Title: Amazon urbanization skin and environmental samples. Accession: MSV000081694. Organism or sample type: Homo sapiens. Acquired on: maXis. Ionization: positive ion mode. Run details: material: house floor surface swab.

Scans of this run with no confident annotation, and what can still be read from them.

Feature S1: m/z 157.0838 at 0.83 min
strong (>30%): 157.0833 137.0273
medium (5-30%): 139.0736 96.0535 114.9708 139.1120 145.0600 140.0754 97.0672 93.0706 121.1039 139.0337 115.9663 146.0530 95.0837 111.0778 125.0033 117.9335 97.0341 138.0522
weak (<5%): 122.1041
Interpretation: Composition C6H14NaO3+; not identified further. Another ion of the same compound would help confirm this.

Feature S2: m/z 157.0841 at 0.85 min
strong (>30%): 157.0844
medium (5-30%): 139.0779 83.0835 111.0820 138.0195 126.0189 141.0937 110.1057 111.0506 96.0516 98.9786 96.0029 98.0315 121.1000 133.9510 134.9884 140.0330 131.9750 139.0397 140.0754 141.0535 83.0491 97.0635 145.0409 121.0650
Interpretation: Best ion formula, uncertain: C6H14NaO3+. Another ion of the same compound would help confirm this.

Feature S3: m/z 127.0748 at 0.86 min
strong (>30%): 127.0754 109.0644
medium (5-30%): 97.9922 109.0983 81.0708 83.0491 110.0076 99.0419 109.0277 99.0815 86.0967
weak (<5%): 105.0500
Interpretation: Precursor loses H2O to 109.0644. Fragments with one fitting formula: 99.0815 C6H11O+, 81.0708 C6H9+.

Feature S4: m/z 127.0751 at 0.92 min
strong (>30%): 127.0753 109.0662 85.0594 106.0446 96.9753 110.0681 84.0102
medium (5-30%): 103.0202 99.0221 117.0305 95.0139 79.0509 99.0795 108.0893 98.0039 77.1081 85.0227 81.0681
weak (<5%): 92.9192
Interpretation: C7H11O2+; most likely C7H10O2 as [M+H]+. No structure assigned. Much of the strong signal is not assigned to this ion.

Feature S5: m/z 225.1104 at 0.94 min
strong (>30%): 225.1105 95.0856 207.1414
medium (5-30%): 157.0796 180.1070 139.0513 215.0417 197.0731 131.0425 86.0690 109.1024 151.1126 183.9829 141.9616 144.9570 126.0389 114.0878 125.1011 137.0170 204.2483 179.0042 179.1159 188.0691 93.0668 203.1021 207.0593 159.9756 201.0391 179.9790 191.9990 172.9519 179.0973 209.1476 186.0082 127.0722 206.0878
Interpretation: Precursor loses C5H8O4 to 93.0668. Fragments with one fitting formula: 95.0856 C7H11+.

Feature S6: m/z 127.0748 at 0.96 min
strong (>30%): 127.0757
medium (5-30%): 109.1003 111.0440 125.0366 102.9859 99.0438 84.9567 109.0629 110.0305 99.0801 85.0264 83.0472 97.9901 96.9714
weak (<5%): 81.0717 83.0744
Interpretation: Best ion formula, uncertain: C7H11O2+.

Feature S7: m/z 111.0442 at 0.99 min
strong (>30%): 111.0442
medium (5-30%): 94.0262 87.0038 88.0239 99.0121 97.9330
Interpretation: Best ion formula, uncertain: C6H7O2+.

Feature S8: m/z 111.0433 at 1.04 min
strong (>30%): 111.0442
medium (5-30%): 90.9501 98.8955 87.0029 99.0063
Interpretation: Best ion formula, uncertain: C6H7O2+. This scan alone may not settle the call.

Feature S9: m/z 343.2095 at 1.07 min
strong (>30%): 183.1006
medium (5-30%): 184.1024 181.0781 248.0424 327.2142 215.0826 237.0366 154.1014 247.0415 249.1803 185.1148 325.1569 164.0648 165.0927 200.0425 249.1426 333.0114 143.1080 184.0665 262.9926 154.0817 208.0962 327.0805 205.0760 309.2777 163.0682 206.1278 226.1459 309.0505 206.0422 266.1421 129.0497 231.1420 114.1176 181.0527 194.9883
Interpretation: Best ion formula, uncertain: C16H32NaO6+. Much of the strong signal is not assigned to this ion.

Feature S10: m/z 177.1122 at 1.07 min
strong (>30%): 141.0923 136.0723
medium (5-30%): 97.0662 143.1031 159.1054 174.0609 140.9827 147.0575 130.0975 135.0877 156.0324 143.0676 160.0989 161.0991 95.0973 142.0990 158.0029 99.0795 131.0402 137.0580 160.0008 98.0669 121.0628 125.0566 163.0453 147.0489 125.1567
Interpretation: C8H17O4+; most likely C8H16O4 as [M+H]+. No structure assigned.

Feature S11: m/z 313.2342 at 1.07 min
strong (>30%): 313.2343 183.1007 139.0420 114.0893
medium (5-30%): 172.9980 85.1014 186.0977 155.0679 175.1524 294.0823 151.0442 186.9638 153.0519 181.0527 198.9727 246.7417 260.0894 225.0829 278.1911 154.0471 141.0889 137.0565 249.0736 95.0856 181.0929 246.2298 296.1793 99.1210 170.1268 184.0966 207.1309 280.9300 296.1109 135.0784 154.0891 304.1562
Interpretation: Fragments with one fitting formula: 95.0856 C7H11+, 85.1014 C6H13+.

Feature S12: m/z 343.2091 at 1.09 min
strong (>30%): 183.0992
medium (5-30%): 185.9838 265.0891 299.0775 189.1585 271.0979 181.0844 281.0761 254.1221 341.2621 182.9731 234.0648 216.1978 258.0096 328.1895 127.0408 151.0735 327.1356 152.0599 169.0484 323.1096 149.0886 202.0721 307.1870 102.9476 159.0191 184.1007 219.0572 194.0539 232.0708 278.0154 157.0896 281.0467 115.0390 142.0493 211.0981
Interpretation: Best ion formula, uncertain: C16H32NaO6+. Estimated probability 0.59.
Fragment ions: m/z 183.0992 C8H16NaO3+ loss of C8H16O3; m/z 181.0844 C8H14NaO3+ loss of C8H18O3; m/z 151.0735 C7H12NaO2+ loss of C9H20O4; m/z 115.0390 C5H7O3+

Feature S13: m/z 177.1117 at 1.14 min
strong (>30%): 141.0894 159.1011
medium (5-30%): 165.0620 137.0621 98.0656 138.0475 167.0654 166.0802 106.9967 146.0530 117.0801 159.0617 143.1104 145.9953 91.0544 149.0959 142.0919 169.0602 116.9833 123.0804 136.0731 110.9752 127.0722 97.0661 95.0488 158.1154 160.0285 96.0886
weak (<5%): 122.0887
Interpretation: C8H17O4+; most likely C8H16O4 as [M+H]+. No structure assigned. Much of the strong signal is not assigned to this ion.

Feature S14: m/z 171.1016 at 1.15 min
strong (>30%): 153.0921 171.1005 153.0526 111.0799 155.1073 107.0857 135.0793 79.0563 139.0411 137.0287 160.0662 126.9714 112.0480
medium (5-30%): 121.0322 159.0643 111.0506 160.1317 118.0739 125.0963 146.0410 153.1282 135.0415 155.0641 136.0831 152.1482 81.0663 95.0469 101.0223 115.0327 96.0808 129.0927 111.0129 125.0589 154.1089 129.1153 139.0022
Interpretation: C9H15O3+; most likely C9H14O3 as [M+H]+. No structure assigned. Much of the strong signal is not assigned to this ion.

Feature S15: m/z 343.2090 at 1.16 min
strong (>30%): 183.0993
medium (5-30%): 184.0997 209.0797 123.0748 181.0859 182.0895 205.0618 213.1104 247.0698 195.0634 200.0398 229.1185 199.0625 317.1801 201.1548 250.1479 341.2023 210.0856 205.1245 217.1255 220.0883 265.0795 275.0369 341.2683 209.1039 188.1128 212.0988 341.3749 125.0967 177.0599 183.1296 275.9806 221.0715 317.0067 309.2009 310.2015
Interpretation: Best ion formula, uncertain: C16H32NaO6+. Estimated probability 0.66.
Fragment ions: m/z 213.1104 C9H18NaO4+ loss of C7H14O2; m/z 183.0993 C8H16NaO3+ loss of C8H16O3; m/z 181.0859 C10H13O3+ loss of C6H19NaO3; m/z 125.0967 C8H13O+

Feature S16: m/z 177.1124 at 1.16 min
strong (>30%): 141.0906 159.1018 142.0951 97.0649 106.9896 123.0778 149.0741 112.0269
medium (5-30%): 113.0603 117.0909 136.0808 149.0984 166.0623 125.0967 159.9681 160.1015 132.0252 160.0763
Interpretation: C8H17O4+; most likely C8H16O4 as [M+H]+. No structure assigned.
